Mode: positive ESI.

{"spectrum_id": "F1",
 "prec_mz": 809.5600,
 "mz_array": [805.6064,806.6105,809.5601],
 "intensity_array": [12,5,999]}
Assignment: Ion formula probably C40H82NaO14+. This ion alone may not settle the call. RT = 7.0 min

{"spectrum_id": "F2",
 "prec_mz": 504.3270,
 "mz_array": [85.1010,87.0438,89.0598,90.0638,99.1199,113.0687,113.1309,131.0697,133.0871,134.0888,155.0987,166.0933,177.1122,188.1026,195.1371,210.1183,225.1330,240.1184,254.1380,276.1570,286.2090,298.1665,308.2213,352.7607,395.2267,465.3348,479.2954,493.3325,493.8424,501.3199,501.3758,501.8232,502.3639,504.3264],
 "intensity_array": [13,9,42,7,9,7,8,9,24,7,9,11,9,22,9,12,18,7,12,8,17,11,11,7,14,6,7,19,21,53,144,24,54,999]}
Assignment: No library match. Formula: undetermined. By mass alone: 89.0598 C4H9O2+, 87.0438 C4H7O2+, 85.1010 C6H13+. Often a marker: 89.0598 (polyethylene glycol unit); isomers are possible. RT = 6.9 min

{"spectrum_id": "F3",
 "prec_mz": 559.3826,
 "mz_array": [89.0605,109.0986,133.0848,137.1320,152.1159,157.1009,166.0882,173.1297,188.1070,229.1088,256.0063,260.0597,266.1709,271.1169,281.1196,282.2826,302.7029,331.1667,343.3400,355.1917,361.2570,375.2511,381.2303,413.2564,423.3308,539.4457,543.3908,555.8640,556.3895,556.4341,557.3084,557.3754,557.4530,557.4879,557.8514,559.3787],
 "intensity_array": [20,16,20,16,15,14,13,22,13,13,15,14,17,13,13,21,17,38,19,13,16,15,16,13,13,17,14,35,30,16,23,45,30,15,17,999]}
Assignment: Ion formula probably C28H56NaO9+. A better scan would help confirm this. RT = 6.8 min

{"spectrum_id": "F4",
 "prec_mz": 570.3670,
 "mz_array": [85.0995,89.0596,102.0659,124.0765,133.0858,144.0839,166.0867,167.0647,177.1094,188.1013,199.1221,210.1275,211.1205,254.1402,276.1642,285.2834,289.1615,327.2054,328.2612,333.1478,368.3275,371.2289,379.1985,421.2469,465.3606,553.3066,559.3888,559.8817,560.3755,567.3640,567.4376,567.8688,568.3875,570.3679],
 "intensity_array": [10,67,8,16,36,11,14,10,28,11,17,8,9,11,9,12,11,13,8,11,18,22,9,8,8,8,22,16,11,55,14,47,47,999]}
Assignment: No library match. Formula: undetermined. By mass alone: 133.0858 C6H13O3+, 102.0659 C3H8N3O+, 89.0596 C4H9O2+. Often a marker: 133.0858 (polyethylene glycol unit), 89.0596 (polyethylene glycol unit); isomers are possible. RT = 6.9 min

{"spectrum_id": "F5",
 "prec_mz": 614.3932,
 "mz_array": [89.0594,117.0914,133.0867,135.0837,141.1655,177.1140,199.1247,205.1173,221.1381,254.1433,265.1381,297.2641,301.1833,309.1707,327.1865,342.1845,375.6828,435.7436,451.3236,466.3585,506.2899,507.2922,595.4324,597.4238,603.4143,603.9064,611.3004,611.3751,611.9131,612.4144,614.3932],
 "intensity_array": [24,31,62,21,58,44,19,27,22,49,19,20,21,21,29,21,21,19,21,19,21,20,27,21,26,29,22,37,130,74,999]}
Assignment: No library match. Formula: undetermined. By mass alone: 117.0914 C6H13O2+, 89.0594 C4H9O2+. Often a marker: 89.0594 (polyethylene glycol unit); isomers are possible. RT = 6.8 min

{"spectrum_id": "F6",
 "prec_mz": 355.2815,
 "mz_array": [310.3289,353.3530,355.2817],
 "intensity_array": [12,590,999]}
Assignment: Ion formula probably C19H40NaO4+. This ion alone may not settle the call. RT = 6.8 min

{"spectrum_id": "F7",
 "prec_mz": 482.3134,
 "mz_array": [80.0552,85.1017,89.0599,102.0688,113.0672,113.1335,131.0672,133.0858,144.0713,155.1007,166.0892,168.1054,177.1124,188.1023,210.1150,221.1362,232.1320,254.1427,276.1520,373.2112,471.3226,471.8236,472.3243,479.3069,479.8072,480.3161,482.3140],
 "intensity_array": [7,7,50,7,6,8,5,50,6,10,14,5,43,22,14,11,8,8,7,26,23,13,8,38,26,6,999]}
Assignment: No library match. Formula: undetermined. By mass alone: 133.0858 C6H13O3+, 89.0599 C4H9O2+, 85.1017 C6H13+. Often a marker: 133.0858 (polyethylene glycol unit), 89.0599 (polyethylene glycol unit); isomers are possible. RT = 6.9 min

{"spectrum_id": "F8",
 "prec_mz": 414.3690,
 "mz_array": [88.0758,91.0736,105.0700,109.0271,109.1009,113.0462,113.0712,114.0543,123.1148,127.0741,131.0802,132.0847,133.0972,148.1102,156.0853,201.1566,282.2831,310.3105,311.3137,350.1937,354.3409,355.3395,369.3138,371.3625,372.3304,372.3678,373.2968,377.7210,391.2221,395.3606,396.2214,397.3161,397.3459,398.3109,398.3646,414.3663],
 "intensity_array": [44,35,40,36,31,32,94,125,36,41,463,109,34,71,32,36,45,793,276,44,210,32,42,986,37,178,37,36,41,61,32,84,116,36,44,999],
 "assignment": ["C4H10NO+","","C8H9+","","","","C5H9N2O+","C5H8NO2+","","","","","","","","","","C20H40NO+","","","","","","C22H47N2O2+ loss of HNCO","","","","","","","","","","","","C23H48N3O3+ precursor"]}
Assignment: Ion formula C23H48N3O3+; adduct and structure open. A better scan would help confirm this. Estimated probability 0.94. RT = 6.8 min.
Chance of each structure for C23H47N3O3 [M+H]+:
N-[2-[carbamoyl(2-hydroxyethyl)amino]ethyl]octadecanamide, CCCCCCCCCCCCCCCCCC(=O)NCCN(CCO)C(N)=O, p=11%
something else, p=89%

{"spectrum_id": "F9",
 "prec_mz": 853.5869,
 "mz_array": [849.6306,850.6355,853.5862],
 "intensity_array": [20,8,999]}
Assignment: Ion formula probably C42H86NaO15+. This ion alone may not settle the call. RT = 7.0 min

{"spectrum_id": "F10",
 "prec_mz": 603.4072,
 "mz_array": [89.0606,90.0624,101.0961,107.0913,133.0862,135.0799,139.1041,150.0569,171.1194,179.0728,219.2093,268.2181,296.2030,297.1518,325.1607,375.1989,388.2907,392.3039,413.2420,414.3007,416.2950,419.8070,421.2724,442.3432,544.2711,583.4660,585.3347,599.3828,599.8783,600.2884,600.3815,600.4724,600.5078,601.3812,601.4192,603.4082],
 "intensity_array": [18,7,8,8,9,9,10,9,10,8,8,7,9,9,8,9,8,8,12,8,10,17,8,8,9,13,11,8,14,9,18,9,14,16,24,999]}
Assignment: Ion formula probably C30H60NaO10+. This ion alone may not settle the call. RT = 6.7 min

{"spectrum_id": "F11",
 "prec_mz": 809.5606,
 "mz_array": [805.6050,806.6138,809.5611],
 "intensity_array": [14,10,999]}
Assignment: Ion formula probably C40H82NaO14+. This ion alone may not settle the call. RT = 7.0 min

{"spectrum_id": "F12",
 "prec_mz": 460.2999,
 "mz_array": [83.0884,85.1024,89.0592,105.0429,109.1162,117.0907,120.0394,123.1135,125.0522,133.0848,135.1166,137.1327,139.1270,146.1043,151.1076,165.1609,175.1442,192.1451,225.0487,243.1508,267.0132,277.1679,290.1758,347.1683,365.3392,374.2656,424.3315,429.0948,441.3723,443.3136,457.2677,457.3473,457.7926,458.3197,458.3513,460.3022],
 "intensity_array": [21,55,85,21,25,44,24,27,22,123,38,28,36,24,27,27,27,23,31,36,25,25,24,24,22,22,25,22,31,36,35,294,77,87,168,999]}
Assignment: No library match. Formula: undetermined. By mass alone: 151.1076 C5H15N2O3+, 137.1327 C10H17+, 135.1166 C10H15+, 117.0907 C6H13O2+, 89.0592 C4H9O2+. Often a marker: 89.0592 (polyethylene glycol unit); isomers are possible. RT = 6.8 min

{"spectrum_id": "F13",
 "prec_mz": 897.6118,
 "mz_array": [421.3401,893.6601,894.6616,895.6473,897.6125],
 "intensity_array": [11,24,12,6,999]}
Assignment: Ion formula probably C44H90NaO16+. This ion alone may not settle the call. RT = 6.9 min

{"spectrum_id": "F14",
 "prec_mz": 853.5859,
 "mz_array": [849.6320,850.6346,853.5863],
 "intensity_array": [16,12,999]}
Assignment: Ion formula probably C42H86NaO15+. This ion alone may not settle the call. RT = 7.0 min

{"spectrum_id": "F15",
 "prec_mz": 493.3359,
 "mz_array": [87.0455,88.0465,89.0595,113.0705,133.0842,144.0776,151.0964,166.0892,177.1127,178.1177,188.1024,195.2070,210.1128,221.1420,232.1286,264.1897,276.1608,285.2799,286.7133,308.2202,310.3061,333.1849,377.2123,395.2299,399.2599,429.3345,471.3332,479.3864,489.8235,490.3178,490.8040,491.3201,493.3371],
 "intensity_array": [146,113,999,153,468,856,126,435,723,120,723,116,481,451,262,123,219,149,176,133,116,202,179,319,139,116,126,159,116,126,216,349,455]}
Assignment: Ion formula probably C25H49O9+. A better scan would help confirm this. RT = 6.9 min

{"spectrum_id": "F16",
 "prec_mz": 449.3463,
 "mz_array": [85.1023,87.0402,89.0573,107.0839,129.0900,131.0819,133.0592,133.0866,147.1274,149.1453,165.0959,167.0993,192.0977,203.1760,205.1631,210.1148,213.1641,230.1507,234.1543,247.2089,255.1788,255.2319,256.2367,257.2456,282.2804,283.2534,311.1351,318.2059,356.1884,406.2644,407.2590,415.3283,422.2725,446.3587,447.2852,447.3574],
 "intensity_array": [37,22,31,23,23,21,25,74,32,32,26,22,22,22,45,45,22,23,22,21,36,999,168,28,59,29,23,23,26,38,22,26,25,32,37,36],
 "assignment": ["","","","","","","","","","","","","","","","","","","","","","C16H31O2+","","","","","","","","","","","","","",""]}
Assignment: Ion formula probably C24H49O7+. Estimated probability 0.74. RT = 6.8 min
